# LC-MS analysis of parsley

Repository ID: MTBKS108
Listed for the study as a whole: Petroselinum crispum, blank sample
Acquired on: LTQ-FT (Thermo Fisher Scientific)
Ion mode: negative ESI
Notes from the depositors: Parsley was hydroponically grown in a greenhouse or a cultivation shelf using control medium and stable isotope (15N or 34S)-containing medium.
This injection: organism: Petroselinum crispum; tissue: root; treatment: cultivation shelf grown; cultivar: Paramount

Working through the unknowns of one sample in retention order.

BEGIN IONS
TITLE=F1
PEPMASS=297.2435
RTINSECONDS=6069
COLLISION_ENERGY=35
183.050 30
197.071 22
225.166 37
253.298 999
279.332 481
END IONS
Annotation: Ion formula probably C18H33O3-. A better scan would help confirm this. Much of the strong signal is not assigned to this ion.

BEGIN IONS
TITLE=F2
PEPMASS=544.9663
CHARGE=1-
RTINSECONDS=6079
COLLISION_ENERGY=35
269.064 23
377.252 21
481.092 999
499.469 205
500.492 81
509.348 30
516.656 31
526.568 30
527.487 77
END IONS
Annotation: Reads as inorganic or metal-containing ion. A better scan would help confirm this. Confidence 0.78.

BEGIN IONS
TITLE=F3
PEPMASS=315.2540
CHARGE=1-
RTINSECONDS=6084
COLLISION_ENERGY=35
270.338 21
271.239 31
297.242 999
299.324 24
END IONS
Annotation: Composition C18H35O4-; not identified further. A better scan would help confirm this.

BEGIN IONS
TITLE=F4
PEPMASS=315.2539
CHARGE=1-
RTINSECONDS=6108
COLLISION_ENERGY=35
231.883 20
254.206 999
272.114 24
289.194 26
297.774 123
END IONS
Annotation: Ion formula probably C18H35O4-. Much of the strong signal is not assigned to this ion.

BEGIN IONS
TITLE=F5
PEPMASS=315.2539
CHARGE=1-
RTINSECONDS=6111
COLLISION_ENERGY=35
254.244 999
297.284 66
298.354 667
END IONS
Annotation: Ion formula probably C18H35O4-.

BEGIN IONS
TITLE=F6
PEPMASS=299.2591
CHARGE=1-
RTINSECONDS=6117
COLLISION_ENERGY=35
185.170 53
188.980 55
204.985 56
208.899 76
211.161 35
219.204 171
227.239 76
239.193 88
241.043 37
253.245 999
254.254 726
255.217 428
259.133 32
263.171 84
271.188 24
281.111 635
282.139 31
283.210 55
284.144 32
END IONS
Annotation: Ion formula probably C18H35O3-. Much of the strong signal is not assigned to this ion.

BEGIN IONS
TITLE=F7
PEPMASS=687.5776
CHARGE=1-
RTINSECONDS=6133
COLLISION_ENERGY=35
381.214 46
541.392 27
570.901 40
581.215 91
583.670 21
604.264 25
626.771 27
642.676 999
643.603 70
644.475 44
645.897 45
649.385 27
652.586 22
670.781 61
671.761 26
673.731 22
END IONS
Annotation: Ion formula probably C40H79O8-. Much of the strong signal is not assigned to this ion.

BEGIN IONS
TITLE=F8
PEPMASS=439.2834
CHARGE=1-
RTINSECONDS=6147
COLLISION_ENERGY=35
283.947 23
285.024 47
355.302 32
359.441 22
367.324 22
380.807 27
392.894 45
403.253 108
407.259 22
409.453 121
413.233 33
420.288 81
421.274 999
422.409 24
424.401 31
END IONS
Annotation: Losses from the precursor: H2O to 421.274. Ranked ion formulas (unconfirmed): C28H39O4- 0.68. Top candidate: [M-H]- of C28H40O4.

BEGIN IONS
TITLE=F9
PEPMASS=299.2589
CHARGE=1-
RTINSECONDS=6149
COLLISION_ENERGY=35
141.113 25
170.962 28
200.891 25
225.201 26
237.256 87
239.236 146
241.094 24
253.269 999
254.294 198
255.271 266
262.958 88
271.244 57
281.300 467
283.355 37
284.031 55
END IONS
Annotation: Ion formula probably C18H35O3-. Much of the strong signal is not assigned to this ion.

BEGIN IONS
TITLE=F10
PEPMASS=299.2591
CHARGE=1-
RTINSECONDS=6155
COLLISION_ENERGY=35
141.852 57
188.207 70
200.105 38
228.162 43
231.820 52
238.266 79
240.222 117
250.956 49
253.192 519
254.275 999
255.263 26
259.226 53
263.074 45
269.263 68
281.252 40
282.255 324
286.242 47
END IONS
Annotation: Ion formula probably C18H35O3-. Much of the strong signal is not assigned to this ion.

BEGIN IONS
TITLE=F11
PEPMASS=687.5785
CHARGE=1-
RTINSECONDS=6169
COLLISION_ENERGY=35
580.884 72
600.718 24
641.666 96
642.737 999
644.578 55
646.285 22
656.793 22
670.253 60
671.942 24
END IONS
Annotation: Reads as inorganic or metal-containing ion. Confidence 0.65.

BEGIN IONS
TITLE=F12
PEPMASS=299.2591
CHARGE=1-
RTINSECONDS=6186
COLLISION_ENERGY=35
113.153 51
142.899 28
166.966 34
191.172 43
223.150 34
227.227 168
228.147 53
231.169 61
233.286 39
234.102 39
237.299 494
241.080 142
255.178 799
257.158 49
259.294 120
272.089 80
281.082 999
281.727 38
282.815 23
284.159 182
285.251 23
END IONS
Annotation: Ion formula probably C18H35O3-. Much of the strong signal is not assigned to this ion.

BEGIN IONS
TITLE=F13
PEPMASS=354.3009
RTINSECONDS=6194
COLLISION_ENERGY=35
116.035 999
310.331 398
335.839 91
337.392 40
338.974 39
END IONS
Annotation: Ion formula probably C21H40NO3-. Confidence 0.69.
Annotated peaks: 116.035 C4H6NO3-

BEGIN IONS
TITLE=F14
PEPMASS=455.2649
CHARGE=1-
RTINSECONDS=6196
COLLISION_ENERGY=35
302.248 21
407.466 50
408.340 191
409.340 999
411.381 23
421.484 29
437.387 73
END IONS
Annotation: Ion formula probably C24H39O8-. Much of the strong signal is not assigned to this ion.

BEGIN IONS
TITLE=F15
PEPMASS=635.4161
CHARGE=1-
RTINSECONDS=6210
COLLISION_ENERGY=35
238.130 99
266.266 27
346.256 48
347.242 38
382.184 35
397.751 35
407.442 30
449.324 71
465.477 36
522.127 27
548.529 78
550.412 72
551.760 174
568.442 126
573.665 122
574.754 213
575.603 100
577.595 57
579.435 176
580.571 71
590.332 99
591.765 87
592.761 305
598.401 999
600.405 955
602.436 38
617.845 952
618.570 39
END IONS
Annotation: Ion formula probably C36H59O9-. Much of the strong signal is not assigned to this ion.

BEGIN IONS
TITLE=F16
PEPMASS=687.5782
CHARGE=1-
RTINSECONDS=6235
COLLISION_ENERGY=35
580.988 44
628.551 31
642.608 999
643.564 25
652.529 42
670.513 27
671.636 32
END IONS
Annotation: Reads as inorganic or metal-containing ion. Confidence 0.65.

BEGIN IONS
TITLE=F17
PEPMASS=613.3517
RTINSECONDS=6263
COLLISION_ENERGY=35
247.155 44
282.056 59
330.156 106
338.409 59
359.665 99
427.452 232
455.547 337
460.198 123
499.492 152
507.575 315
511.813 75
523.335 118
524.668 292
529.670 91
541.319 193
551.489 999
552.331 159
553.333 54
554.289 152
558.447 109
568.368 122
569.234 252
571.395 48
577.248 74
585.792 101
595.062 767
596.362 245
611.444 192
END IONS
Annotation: Ion formula probably C33H54ClO8-. This ion alone may not settle the call. Much of the strong signal is not assigned to this ion.

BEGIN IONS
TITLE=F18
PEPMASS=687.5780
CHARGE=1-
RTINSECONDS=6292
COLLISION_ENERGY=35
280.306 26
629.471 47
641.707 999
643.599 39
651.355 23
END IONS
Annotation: Reads as inorganic or metal-containing ion. Confidence 0.65.

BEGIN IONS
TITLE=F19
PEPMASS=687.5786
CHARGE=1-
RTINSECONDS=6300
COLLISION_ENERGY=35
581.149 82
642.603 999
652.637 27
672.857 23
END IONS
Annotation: Reads as inorganic or metal-containing ion. Confidence 0.65.
